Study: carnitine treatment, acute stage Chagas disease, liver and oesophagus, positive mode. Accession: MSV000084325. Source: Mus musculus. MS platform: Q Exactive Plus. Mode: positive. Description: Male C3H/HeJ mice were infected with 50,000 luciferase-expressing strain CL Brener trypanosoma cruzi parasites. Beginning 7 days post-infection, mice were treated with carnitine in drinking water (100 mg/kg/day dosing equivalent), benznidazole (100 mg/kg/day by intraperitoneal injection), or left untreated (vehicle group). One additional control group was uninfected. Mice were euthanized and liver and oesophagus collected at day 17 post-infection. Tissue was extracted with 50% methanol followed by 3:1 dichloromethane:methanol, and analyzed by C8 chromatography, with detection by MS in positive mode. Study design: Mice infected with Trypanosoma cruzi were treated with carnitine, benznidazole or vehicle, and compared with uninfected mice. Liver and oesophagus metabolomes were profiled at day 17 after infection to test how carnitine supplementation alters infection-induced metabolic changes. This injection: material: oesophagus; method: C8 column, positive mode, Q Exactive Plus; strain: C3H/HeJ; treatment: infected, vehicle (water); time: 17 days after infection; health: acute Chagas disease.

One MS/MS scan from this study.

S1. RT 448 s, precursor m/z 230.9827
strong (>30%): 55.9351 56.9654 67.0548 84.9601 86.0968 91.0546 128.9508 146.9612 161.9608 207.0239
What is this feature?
Likely iron adduct ion: FeC6H9NO5+. This scan alone may not settle the call.
